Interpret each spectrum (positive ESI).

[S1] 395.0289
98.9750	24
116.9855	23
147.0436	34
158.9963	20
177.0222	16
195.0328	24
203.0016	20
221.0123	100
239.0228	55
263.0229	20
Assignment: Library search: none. Formula candidates: C14H11N4O8S+, score 0.19. RT = 179 s

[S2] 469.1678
95.0101	8	C3H4NaO2+
185.0416	20	C6H10NaO5+
201.0369	11	C6H10NaO6+
203.0528	14	C6H12NaO6+
232.0708	100	C11H13NaO4+•
233.0777	9	C11H14NaO4+
259.0796	20	C11H15O7+
275.0894	12	C13H16NaO5+
438.1501	8
469.1676	31	precursor
Assignment: [M+Na]+ of C20H30O11; a weak lead is COc1cc(C=CCO)cc(OC)c1OC(CO)COC1OC(CO)C(O)C(O)C1O or something close to it. Likely class: Organooxygen compounds. RT = 227 s.
Possible structures for C20H30O11 [M+Na]+ (probability): COc1cc(C=CCO)cc(OC)c1OC(CO)COC1OC(CO)C(O)C(O)C1O, p=64% | something else, p=36%

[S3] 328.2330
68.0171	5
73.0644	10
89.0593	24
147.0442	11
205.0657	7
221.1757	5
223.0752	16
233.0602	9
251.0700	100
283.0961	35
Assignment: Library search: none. No formula scored well. By mass alone: 89.0593 C4H9O2+, 73.0644 C4H9O+. Commonly read as 89.0593 (polyethylene glycol unit), though other structures fit. RT = 195 s

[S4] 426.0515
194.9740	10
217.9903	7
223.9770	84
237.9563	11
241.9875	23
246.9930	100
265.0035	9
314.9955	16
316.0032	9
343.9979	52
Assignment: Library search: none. Formula candidates: C17H17ClN3O6S+, score 0.08. RT = 226 s

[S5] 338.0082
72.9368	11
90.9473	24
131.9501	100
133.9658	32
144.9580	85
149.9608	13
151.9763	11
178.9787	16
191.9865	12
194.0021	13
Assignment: Reads as inorganic or metal-containing ion. RT = 160 s

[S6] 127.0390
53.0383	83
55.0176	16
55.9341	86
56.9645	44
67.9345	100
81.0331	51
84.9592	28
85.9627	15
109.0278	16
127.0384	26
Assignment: Ion formula C6H7O3+; adduct and structure open. Much of the strong signal is not assigned to this ion. RT = 175 s

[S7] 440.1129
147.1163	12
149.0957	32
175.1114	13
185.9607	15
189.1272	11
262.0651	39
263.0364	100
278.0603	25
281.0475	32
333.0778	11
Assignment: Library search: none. Formula candidates: C18H22N3O8S+, score 0.78. If right, neutral C18H21N3O8S, [M+H]+. Under C18H22N3O8S+: fragments: 333.0778 C17H17O5S+, 281.0475 C13H13O5S+, 278.0603 C8H12N3O8+, 263.0364 C13H11O4S+, 189.1272 C13H17O+, 185.9607 C4N3O4S+, 175.1114 C12H15O+, 149.0957 C10H13O+, 147.1163 C11H15+. RT = 238 s

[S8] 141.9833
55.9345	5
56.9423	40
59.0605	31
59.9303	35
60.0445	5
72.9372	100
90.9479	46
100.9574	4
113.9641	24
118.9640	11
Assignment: Reads as inorganic or metal-containing ion. RT = 223 s

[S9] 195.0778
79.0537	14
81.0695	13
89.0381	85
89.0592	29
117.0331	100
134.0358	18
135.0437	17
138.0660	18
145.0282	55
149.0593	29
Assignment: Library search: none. No formula scored well. By mass alone: 89.0592 C4H9O2+, 89.0381 C7H5+, 81.0695 C6H9+, 79.0537 C6H7+. Commonly read as 89.0592 (polyethylene glycol unit), though other structures fit. RT = 196 s

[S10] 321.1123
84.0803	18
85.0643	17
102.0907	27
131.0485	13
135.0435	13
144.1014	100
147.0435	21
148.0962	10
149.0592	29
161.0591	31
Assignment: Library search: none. Formula candidates: C12H21N2O6S+, score 0.28. By mass alone: 148.0962 C6H14NO3+, 144.1014 C7H14NO2+, 84.0803 C5H10N+. Commonly read as 84.0803 (lysine or pipecolate immonium), though other structures fit. RT = 159 s

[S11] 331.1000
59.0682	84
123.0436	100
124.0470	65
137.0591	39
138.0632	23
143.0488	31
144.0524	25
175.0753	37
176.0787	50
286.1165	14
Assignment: Ion formula probably C18H19O4S+. Much of the strong signal is not assigned to this ion. RT = 176 s

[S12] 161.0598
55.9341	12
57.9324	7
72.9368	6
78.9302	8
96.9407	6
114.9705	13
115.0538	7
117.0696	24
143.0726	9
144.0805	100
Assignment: Ion formula C10H9O2+; adduct and structure open. Much of the strong signal is not assigned to this ion. RT = 198 s

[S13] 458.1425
108.0539	6
269.1304	6
295.0821	25
296.0892	100	C15H15NNaO4+
393.0799	6
458.1407	20	precursor
Assignment: Ion C21H25NNaO9+, likely [M+Na]+ of C21H25NO9; structure open. This scan alone may not settle the call. RT = 221 s.
Possible structures for C21H25NO9 [M+Na]+ (probability): O=C(NCCc1ccc(O)cc1)c1cc(O)ccc1OC1OC(CO)C(O)C(O)C1O (in silico), p=13% | something else, p=87%

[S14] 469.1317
175.0362	12	C8H8NaO3+
181.0491	10	C9H9O4+
185.0418	4
229.0677	6	C8H14NaO6+
317.0839	100	C11H18NaO9+
337.0873	6	C14H18NaO8+
469.1313	37	precursor
Assignment: [M+Na]+ of C19H26O12; probably Gaultherin, COC(=O)c1ccccc1OC1OC(COC2OCC(O)C(O)C2O)C(O)C(O)C1O or a near isomer. Likely class: Organooxygen compounds. RT = 250 s.
Possible structures for C19H26O12 [M+Na]+ (probability): Gaultherin, COC(=O)c1ccccc1OC1OC(COC2OCC(O)C(O)C2O)C(O)C(O)C1O, p=40% | something else, p=60%

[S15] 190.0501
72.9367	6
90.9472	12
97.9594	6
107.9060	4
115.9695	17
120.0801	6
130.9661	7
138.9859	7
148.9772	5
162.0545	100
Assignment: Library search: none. Formula candidates: C10H8NO3+, score 0.55. If right, neutral C10H7NO3, [M+H]+. Neutral losses: CO to 162.0545. RT = 186 s

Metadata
Source: Piper arboreum
Run details: method: Orbitrap ID-X, LC-MS/MS
Data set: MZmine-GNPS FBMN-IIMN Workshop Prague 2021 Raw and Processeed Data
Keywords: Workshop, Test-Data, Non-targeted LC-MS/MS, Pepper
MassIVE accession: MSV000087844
